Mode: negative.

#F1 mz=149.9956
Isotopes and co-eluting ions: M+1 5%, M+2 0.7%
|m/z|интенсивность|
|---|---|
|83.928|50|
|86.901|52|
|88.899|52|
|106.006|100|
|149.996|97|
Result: Likely inorganic or metal-containing ion. Confidence 0.65. RT = 30.0 min Energy setting: 53.

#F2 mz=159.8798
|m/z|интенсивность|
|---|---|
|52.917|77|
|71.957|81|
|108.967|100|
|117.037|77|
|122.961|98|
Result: Likely inorganic or metal-containing ion. Confidence 0.65. The spectrum may be mixed. RT = 32.4 min Energy setting: 53.

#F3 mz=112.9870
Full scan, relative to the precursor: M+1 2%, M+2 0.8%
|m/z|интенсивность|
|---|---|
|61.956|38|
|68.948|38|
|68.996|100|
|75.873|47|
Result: Likely inorganic or metal-containing ion. Confidence 0.65. RT = 30.8 min Energy setting: 53.

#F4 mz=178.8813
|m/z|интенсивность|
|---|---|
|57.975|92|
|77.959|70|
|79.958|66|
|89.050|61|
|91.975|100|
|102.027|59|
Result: Likely inorganic or metal-containing ion. Confidence 0.65. The spectrum may be mixed. RT = 29.4 min Energy setting: 53.

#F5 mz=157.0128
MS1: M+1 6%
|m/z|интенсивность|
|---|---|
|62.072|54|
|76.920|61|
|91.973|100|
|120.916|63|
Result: Likely inorganic or metal-containing ion. Confidence 0.65. RT = 32.7 min Energy setting: 53.

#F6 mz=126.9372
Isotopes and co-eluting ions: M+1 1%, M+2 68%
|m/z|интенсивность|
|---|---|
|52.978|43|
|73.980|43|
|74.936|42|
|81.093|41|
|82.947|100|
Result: Likely inorganic or metal-containing ion. Confidence 0.65. RT = 32.2 min Energy setting: 53.

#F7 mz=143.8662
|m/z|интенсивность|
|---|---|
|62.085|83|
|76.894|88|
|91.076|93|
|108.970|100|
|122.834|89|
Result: Likely inorganic or metal-containing ion. Confidence 0.65. RT = 29.3 min Energy setting: 53.

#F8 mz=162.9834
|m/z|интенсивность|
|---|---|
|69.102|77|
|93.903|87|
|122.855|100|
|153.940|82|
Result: Likely inorganic or metal-containing ion. Confidence 0.65. The spectrum may be mixed. RT = 31.3 min Energy setting: 53.

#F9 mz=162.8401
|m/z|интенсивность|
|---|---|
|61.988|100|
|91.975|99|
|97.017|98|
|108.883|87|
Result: Likely inorganic or metal-containing ion. Confidence 0.65. The spectrum may be mixed. RT = 32.8 min Energy setting: 53.

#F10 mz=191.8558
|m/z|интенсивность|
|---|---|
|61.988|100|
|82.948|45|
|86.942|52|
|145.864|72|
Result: Likely inorganic or metal-containing ion. Confidence 0.65. RT = 28.2 min Energy setting: 53.

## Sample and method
Organism: Rattus norvegicus
Acquired on: Thermo Q Exactive Orbitrap
This injection: material: serum; treatment: vehicle (saline); time: 3 weeks treatment; health: control (group housed); chromatography: HILIC; SeQuant ZIC-HILIC (150 x 2.1mm,5um); group: Control
Project: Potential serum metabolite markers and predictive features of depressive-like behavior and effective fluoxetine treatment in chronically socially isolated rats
